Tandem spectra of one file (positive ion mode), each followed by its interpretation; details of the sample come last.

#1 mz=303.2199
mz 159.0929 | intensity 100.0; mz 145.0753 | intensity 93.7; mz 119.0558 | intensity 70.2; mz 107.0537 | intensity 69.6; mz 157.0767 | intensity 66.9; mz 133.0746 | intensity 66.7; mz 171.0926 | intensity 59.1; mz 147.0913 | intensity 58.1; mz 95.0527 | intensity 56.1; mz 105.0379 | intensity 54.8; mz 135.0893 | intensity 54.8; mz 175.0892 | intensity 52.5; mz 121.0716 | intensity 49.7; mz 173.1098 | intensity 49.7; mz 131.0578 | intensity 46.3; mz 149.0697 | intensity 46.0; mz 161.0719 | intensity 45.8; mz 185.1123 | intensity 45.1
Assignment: No confident formula. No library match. Retention time: 1.2 min.

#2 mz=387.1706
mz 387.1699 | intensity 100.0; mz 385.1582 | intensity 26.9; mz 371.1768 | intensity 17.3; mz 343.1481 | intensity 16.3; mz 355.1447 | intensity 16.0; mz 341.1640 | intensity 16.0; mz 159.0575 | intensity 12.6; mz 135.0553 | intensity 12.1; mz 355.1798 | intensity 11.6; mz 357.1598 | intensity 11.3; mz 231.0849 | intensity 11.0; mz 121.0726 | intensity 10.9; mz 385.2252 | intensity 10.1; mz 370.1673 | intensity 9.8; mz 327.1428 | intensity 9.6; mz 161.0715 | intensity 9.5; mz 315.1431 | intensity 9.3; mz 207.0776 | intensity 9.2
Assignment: Neutral losses: CH2O to 357.1598, CH4O to 355.1447, CH2O2 to 341.1640. No confident formula. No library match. Retention time: 1.2 min.

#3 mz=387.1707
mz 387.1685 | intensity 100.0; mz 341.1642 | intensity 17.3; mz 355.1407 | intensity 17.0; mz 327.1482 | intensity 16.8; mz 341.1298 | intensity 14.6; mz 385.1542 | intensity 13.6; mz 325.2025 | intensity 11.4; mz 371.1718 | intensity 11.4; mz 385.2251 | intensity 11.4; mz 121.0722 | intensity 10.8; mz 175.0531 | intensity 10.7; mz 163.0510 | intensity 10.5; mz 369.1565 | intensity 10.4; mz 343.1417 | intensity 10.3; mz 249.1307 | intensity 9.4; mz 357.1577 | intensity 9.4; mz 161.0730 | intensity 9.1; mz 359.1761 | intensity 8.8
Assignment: Tentative composition C24H23N2O3+. Another ion of the same compound would help confirm this. Retention time: 1.3 min.

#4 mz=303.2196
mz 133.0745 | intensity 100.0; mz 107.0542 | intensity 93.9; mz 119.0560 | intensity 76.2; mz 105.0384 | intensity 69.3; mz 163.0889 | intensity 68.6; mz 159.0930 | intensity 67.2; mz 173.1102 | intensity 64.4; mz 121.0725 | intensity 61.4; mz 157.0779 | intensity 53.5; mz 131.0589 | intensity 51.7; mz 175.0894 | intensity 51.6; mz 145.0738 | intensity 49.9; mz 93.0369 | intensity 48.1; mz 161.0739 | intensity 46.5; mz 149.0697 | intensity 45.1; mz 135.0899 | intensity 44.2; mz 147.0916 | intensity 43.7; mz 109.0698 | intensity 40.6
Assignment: No confident formula. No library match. Retention time: 1.3 min.

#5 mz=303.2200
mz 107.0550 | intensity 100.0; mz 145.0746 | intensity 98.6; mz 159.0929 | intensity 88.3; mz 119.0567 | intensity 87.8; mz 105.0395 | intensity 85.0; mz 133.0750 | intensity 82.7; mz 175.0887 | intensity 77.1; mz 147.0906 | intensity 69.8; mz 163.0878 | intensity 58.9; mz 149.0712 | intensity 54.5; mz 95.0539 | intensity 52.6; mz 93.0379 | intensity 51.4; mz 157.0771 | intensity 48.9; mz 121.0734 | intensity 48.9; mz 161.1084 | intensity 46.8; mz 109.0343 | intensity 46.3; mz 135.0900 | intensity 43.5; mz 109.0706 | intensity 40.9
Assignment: No confident formula. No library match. Retention time: 1.3 min.

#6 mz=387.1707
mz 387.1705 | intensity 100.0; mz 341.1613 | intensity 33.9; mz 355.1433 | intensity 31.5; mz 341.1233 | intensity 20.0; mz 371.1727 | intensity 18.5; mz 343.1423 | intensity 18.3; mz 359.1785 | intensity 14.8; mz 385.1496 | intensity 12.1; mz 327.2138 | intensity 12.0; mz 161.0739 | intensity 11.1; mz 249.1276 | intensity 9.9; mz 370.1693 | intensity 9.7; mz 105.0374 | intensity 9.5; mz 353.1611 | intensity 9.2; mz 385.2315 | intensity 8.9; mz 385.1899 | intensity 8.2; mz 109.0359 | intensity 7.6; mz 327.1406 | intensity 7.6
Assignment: Tentative composition C24H23N2O3+. Another ion of the same compound would help confirm this. Retention time: 1.3 min.

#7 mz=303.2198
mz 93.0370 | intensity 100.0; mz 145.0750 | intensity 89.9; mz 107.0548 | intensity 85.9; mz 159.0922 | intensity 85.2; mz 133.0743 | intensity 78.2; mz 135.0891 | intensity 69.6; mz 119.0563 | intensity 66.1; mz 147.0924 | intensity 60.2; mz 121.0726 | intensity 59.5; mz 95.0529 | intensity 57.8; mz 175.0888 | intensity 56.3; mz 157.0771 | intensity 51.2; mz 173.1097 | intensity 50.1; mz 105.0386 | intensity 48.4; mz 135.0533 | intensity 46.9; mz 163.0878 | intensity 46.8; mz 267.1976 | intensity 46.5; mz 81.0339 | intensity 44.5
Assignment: Neutral losses: 2 H2O to 267.1976. Fragments with one fitting formula: 81.0339 C5H5O+. No confident formula. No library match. Retention time: 1.3 min.

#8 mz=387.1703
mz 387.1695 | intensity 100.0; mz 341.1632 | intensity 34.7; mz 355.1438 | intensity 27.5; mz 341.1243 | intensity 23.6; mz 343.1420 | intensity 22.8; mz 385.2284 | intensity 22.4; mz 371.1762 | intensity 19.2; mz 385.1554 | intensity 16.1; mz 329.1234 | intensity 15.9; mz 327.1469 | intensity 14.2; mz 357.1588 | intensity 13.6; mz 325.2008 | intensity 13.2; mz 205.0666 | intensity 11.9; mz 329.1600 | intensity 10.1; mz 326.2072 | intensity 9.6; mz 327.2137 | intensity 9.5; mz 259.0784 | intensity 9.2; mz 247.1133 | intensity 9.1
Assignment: Neutral losses: CH2O to 357.1588, CH4O to 355.1438, CH2O2 to 341.1632. No confident formula. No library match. Retention time: 1.3 min.

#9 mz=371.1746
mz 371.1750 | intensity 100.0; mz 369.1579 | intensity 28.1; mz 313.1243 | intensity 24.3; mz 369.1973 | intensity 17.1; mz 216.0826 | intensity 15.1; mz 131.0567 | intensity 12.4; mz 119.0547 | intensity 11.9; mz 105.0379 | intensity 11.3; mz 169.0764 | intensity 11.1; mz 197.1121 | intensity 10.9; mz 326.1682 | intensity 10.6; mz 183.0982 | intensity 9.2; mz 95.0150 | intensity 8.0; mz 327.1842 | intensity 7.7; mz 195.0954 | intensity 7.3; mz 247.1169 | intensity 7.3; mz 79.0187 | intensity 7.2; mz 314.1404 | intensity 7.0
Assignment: Neutral losses: CO2 to 327.1842. Fragments with one fitting formula: 169.0764 C11H9N2+. No confident formula. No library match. Retention time: 1.4 min.

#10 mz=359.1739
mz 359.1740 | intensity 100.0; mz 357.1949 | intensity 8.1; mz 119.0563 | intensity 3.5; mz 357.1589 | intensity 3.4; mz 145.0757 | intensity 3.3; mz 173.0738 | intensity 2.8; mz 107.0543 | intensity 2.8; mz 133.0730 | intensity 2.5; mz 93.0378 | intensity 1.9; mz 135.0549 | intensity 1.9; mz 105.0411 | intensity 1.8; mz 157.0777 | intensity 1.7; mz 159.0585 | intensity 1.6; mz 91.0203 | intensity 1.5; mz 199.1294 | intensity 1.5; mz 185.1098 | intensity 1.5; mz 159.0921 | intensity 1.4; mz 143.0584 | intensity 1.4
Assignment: No confident formula. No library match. Retention time: 1.4 min.

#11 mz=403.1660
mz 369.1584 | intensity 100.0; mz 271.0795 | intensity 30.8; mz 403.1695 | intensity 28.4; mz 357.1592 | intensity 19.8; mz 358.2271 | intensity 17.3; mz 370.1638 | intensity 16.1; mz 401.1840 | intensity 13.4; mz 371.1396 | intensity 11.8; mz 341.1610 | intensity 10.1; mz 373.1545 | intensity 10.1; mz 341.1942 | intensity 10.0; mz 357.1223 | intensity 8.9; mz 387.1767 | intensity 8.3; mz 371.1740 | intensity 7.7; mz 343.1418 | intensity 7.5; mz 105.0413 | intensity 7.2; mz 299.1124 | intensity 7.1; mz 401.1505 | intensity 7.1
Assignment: Neutral losses: CH2O to 373.1545, CH4O to 371.1396, CH2O2 to 357.1592. No confident formula. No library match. Retention time: 1.4 min.

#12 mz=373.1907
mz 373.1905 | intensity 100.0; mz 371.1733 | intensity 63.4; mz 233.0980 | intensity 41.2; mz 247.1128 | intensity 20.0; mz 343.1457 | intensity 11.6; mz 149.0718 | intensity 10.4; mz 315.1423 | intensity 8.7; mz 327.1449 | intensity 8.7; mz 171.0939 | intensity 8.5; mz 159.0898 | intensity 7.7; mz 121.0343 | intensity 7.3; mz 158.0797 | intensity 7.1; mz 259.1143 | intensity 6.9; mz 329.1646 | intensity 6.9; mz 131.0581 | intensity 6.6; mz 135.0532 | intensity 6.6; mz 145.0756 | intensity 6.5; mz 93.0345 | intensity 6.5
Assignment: No confident formula. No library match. Retention time: 1.4 min.

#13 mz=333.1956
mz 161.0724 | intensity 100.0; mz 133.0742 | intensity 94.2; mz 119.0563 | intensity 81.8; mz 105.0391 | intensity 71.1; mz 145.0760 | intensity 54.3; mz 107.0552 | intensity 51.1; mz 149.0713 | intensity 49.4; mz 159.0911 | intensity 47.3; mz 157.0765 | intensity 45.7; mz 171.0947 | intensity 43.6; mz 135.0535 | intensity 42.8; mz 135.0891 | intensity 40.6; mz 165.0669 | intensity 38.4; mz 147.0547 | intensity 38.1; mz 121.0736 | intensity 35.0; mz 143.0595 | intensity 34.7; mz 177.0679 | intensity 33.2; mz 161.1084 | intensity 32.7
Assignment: No confident formula. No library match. Retention time: 1.5 min.

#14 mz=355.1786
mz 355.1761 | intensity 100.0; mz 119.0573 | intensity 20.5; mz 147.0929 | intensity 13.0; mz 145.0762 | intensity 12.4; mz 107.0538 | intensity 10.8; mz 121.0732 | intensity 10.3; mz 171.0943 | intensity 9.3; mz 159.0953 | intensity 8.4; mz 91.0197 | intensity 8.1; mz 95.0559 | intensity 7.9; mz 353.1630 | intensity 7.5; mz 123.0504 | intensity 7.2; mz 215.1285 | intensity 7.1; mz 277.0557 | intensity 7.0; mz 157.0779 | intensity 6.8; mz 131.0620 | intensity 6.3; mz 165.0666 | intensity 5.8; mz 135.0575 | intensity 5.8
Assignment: Candidate ion formulas, none certain: C17H28N2O4P+ (score 0.19, explains 52%). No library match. Retention time: 1.5 min.

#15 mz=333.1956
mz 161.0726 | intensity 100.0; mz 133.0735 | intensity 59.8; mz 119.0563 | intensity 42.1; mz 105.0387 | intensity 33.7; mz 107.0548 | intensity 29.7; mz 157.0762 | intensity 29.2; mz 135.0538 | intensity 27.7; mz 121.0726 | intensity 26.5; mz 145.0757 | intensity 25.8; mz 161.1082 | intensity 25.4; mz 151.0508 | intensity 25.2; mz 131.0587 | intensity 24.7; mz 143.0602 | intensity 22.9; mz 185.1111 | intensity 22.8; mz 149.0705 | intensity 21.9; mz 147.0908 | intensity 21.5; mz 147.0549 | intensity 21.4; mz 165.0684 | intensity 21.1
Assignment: Fragments with one fitting formula: 149.0705 C8H9N2O+, 143.0602 C9H7N2+. No confident formula. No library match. Retention time: 1.5 min.

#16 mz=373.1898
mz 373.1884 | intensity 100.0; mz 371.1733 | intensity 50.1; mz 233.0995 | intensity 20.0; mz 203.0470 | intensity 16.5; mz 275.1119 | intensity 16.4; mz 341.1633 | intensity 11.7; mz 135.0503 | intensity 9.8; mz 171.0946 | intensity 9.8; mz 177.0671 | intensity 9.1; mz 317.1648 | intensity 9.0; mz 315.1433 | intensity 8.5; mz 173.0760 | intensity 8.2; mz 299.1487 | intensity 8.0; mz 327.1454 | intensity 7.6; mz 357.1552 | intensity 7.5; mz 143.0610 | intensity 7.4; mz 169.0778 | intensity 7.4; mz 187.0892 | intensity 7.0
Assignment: Neutral losses: CH4O to 341.1633. No confident formula. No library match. Retention time: 1.5 min.

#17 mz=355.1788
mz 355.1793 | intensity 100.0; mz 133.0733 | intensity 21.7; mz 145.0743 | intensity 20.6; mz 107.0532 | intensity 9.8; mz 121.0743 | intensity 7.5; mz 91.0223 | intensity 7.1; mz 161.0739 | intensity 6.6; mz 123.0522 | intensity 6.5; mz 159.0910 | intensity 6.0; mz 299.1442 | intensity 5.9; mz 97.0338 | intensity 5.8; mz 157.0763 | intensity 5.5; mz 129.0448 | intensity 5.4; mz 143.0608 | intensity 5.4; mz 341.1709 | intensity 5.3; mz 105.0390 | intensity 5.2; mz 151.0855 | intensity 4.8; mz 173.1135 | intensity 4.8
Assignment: Fragments with one fitting formula: 143.0608 C9H7N2+, 129.0448 C8H5N2+. No confident formula. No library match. Retention time: 1.6 min.

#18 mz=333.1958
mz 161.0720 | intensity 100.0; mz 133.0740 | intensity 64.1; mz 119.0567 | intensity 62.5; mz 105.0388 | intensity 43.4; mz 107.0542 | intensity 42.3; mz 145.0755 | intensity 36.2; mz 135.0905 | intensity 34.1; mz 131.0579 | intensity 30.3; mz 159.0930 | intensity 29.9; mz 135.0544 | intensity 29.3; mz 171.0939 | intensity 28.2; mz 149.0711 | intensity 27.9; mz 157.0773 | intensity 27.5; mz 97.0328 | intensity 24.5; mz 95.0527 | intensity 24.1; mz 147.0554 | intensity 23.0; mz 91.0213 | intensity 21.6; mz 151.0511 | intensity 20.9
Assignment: No confident formula. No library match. Retention time: 1.6 min.

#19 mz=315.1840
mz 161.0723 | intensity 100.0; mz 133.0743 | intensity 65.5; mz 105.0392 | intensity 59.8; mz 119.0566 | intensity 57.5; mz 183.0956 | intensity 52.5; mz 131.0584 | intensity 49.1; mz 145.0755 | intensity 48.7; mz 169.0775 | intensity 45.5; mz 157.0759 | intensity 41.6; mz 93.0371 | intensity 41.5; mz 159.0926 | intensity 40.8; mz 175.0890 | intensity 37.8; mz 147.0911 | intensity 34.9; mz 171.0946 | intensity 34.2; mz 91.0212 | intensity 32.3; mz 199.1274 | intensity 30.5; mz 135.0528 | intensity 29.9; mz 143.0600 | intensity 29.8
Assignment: Fragments with one fitting formula: 143.0600 C9H7N2+. No confident formula. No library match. Retention time: 1.6 min.

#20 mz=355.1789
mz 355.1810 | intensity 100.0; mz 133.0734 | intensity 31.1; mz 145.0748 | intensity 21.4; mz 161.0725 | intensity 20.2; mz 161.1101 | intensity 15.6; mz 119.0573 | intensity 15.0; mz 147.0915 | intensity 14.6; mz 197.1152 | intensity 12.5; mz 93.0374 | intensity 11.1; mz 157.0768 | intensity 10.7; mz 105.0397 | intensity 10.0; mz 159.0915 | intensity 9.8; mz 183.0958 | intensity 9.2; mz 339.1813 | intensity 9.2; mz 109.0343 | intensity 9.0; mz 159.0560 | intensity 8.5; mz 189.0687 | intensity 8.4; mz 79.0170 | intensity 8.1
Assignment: No confident formula. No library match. Retention time: 1.6 min.

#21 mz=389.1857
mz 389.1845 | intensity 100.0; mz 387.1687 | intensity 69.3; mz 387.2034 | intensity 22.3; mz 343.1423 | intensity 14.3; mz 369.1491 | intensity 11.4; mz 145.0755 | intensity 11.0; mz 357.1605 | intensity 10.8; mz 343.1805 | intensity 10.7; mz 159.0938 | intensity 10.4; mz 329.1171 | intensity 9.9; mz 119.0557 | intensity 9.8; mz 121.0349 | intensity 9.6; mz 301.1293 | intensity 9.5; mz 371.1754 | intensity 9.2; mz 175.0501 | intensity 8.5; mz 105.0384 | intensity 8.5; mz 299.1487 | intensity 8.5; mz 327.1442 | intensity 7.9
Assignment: Neutral losses: H2O to 371.1754, CH2O2 to 343.1805, C2H6O to 343.1423. No confident formula. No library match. Retention time: 1.6 min.

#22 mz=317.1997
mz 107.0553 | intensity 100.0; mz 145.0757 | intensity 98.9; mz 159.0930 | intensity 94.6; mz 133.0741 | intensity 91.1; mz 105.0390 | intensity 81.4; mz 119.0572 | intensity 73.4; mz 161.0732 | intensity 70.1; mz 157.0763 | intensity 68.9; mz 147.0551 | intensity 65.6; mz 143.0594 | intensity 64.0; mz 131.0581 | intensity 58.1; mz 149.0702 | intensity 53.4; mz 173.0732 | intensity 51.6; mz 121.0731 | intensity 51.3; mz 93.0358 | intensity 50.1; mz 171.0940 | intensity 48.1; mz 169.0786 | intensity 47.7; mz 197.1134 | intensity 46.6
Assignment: No confident formula. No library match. Retention time: 1.6 min.

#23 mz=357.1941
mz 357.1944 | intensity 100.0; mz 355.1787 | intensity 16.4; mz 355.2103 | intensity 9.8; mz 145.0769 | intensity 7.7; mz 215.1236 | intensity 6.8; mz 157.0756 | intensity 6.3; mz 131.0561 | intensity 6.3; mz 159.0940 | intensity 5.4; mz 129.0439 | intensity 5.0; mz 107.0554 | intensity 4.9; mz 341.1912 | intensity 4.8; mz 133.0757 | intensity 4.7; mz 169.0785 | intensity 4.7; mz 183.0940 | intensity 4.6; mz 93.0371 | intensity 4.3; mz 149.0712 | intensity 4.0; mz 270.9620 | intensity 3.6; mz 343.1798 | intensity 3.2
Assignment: No confident formula. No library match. Retention time: 1.6 min.

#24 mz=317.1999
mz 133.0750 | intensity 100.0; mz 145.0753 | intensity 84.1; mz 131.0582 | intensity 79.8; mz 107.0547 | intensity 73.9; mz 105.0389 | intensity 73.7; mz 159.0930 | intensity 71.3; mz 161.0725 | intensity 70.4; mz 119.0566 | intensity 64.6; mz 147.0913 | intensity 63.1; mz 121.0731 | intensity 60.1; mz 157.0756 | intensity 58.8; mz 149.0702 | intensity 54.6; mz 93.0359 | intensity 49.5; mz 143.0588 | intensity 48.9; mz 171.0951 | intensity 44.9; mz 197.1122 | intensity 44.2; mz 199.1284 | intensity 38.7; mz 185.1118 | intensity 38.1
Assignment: No confident formula. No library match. Retention time: 1.6 min.

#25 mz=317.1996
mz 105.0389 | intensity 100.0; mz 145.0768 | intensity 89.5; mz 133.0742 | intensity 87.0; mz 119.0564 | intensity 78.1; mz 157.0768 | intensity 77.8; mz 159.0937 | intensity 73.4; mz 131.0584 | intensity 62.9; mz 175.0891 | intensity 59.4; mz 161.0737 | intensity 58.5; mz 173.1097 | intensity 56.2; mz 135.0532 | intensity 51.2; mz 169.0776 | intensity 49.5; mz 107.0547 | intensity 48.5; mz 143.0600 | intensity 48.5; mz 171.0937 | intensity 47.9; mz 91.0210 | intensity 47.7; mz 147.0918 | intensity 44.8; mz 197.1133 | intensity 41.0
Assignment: Fragments with one fitting formula: 143.0600 C9H7N2+. No confident formula. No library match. Retention time: 1.7 min.

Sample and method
Sample origin: Sarcophyton glaucum
Instrument: maXis
Setting: marine, 5-30 m depth
Material: soft coral, dried
Method: C18 reverse phase, ESI positive, maXis
Extract: dichloromethane-methanol (1:1)
Study: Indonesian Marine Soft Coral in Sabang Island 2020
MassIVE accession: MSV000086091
